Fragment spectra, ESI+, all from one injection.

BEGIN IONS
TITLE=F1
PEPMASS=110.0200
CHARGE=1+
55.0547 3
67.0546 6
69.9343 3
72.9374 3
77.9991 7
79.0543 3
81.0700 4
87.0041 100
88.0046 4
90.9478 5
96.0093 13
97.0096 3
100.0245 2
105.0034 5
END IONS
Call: Reads as magnesium adduct ion (MgC2H4N3O+). This scan alone may not settle the call. Retention time: 137 s.

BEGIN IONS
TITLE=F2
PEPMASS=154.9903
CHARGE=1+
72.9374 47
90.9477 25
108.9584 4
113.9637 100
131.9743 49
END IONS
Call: Likely inorganic or metal-containing ion. Retention time: 146 s.

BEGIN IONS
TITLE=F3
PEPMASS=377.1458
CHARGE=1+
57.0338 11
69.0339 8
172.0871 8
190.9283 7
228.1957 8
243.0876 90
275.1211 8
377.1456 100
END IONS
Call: Likely Riboflavin, Cc1cc2nc3c(=O)[nH]c(=O)nc-3n(CC(O)C(O)C(O)CO)c2cc1C (C17H20N4O6, [M+H]+). Retention time: 148 s.
Peak formulas, by exact mass: 57.0338 C3H5O+; 69.0339 C4H5O+; 172.0871 C10H10N3+; 243.0876 C12H11N4O2+ (piece *n1c2nc(=O)[nH]c(=O)c-2nc2cc(C)c(C)cc21); 377.1456 C17H21N4O6+ precursor
Possible structures for C17H20N4O6 [M+H]+ (probability): Riboflavin, Cc1cc2nc3c(=O)[nH]c(=O)nc-3n(CC(O)C(O)C(O)CO)c2cc1C (0.88); other (0.12)

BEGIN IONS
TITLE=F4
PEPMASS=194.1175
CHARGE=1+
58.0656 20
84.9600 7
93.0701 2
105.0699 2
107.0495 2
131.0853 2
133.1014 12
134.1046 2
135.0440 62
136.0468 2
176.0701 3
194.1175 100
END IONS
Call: Tentatively (4-carboxyphenyl)methyl-trimethylazanium, C[N+](C)(C)Cc1ccc(C(=O)O)cc1 (C11H16NO2, [M]+). Retention time: 154 s.
Peak formulas, by exact mass: 58.0656 C3H8N+; 133.1014 C10H13+ loss of CH3NO2; 135.0440 C8H7O2+ loss of C3H9N; 194.1175 C11H16NO2+ precursor
Possible structures for C11H16NO2 [M]+ (probability): (4-carboxyphenyl)methyl-trimethylazanium, C[N+](C)(C)Cc1ccc(C(=O)O)cc1 (0.55); (3-carboxyphenyl)methyl-trimethylazanium, C[N+](C)(C)Cc1cccc(C(=O)O)c1 (0.06); other (0.39)

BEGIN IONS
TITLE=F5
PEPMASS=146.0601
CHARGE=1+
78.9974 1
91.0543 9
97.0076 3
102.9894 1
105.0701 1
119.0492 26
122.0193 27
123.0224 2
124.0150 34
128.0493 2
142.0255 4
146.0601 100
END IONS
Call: Ion formula C9H8NO+; adduct and structure open. Retention time: 156 s.

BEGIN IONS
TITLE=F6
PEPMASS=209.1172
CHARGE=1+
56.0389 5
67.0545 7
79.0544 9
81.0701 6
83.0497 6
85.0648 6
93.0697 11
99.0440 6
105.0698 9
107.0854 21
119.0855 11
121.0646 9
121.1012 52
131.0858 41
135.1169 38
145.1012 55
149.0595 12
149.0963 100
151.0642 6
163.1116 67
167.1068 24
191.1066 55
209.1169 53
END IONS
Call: Tentatively 12-hydroxyjasmonic acid, O=C(O)CC1CCC(=O)C1CC=CCCO or a related isomer (C12H18O4, [M+H-H2O]+). Retention time: 158 s.
Peak formulas, by exact mass: 67.0545 C5H7+; 79.0544 C6H7+; 81.0701 C6H9+; 83.0497 C5H7O+; 85.0648 C5H9O+; 93.0697 C7H9+; 99.0440 C5H7O2+; 105.0698 C8H9+; 107.0854 C8H11+; 119.0855 C9H11+ loss of C3H6O3; 121.0646 C8H9O+ loss of C4H8O2; 121.1012 C9H13+ loss of C3H4O3; 131.0858 C10H11+ loss of C2H6O3; 135.1169 C10H15+ loss of C2H2O3; 145.1012 C11H13+ loss of CH2O2 + H2O; 149.0595 C9H9O2+ loss of C3H8O; 149.0963 C10H13O+ loss of C2H4O2; 163.1116 C11H15O+ loss of CH2O2; 167.1068 C10H15O2+ loss of C2H2O; 191.1066 C12H15O2+ loss of H2O; 209.1169 C12H17O3+ precursor
Possible structures for C12H18O4 [M+H-H2O]+ (probability): 12-hydroxyjasmonic acid, O=C(O)CC1CCC(=O)C1CC=CCCO (0.22); 4'-hydroxyjasmonic acid, CC(O)C=CCC1C(=O)CCC1CC(=O)O (0.06); other (0.72)

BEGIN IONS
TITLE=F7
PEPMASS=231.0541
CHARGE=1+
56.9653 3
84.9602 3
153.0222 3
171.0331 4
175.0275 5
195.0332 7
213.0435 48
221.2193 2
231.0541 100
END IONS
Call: Likely metal adduct ion. Retention time: 160 s.

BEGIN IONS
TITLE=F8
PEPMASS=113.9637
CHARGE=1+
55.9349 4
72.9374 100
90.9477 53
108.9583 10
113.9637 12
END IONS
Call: Reads as iron adduct ion (FeC2H4NO+). Retention time: 162 s.

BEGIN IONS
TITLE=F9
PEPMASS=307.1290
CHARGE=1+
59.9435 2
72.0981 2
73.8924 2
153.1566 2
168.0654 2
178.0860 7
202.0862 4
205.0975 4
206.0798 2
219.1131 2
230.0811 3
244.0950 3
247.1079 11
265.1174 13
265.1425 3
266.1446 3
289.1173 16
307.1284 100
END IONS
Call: C15H19N2O5+; most likely C15H18N2O5 as [M+H]+. No structure assigned. Retention time: 163 s.

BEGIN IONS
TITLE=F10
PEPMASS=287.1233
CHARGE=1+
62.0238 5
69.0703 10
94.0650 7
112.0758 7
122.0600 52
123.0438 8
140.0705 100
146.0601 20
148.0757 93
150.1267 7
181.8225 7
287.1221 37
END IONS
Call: Formula candidates: C12H19N2O6+ 0.58. If right, neutral C12H18N2O6, [M+H]+. If C12H19N2O6+: assigned ions: 148.0757 C9H10NO+, 146.0601 C9H8NO+, 140.0705 C7H10NO2+, 123.0438 C7H7O2+, 122.0600 C7H8NO+, 112.0758 C6H10NO+, 94.0650 C6H8N+, 69.0703 C5H9+, 62.0238 CH4NO2+. Retention time: 165 s.

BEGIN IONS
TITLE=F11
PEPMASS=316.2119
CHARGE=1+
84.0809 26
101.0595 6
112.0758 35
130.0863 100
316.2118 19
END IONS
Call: C16H30NO5+; most likely C16H29NO5 as [M+H]+. No structure assigned. Retention time: 167 s.
Peak formulas, by exact mass: 84.0809 C5H10N+; 101.0595 C5H9O2+; 112.0758 C6H10NO+; 130.0863 C6H12NO2+; 316.2118 C16H30NO5+ precursor

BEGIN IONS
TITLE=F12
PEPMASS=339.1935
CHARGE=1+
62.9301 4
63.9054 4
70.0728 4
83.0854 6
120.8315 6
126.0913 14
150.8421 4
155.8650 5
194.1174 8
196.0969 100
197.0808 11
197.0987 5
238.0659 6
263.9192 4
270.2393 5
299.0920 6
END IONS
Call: Small ions: 126.0913 C7H12NO+, 83.0854 C6H11+. Retention time: 167 s.

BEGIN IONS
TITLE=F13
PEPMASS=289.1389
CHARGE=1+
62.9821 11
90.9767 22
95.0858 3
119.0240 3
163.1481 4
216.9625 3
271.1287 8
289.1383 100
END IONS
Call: Neutral losses: H2O to 271.1287. Small ions: 95.0858 C7H11+. Retention time: 168 s.

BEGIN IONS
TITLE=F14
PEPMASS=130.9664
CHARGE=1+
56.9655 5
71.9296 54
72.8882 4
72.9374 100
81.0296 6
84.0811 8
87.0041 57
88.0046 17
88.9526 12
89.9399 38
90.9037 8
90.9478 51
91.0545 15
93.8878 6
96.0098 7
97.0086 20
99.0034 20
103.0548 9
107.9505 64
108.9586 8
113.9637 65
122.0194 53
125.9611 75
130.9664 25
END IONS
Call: Reads as iron adduct ion (FeC2H5NO2+). Retention time: 168 s.

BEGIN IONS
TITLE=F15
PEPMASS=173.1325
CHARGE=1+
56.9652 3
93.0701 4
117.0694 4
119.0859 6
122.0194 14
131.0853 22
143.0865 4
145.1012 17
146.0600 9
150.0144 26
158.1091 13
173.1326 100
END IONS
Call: Ion formula C13H17+; adduct and structure open. Retention time: 169 s.
Peak formulas, by exact mass: 93.0701 C7H9+ loss of C6H8; 117.0694 C9H9+ loss of C4H8; 119.0859 C9H11+ loss of C4H6; 131.0853 C10H11+ loss of C3H6; 143.0865 C11H11+ loss of C2H6; 145.1012 C11H13+ loss of C2H4; 158.1091 C12H14+•; 173.1326 C13H17+ precursor
Possible structures (probability): 4,6,7-trimethyl-1,2,3,4-tetrahydronaphthalen-1-ol, Cc1cc2c(cc1C)C(O)CCC2C as [M+H-H2O]+ (0.10); 2,2,4,7-tetramethyl-1,3-dihydroinden-1-ol, Cc1ccc(C)c2c1CC(C)(C)C2O as [M+H-H2O]+ (0.04); 1,1,6-Trimethyl-1,2-dihydronaphthalene, Cc1ccc2c(c1)C=CCC2(C)C as [M+H]+ (0.03); other (0.83)

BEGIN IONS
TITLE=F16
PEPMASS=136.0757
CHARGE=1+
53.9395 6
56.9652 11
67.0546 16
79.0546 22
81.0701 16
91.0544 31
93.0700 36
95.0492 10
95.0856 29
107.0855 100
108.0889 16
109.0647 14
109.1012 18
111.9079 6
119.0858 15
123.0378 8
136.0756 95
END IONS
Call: Ion formula C8H10NO+; adduct and structure open. Retention time: 169 s.

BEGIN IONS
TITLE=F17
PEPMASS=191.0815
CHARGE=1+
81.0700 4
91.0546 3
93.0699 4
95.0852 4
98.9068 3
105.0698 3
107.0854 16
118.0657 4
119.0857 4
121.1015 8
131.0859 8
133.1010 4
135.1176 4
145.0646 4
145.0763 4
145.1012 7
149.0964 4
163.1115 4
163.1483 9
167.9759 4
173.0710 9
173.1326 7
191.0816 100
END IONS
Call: Ion formula C10H11N2O2+; adduct and structure open. Retention time: 170 s.

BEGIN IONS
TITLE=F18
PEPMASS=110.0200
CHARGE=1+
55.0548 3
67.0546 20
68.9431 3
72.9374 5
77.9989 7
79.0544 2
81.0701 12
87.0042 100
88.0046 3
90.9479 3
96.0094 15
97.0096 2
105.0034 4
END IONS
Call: Reads as magnesium adduct ion (MgC2H4N3O+). This scan alone may not settle the call. Retention time: 171 s.

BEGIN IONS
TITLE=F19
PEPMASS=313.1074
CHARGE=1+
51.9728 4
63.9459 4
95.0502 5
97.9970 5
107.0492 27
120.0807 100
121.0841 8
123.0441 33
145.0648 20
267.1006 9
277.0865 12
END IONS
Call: Neutral losses: 2 H2O to 277.0865. Small ions: 123.0441 C7H7O2+, 120.0807 C8H10N+, 107.0492 C7H7O+. Often a marker: 120.0807 (phenylalanine immonium); isomers are possible. Retention time: 171 s.

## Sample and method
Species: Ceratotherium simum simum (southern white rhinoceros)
MS platform: Q Exactive
Health: healthy
Extract: methanol-water (1:1)
Material: feces
Setting: zoo
Method: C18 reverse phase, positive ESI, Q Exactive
Latitude and longitude as deposited: 32.88 N, 117.23 W
Sex: female
Data set: SD Zoo - Rhino fecal samples 2019
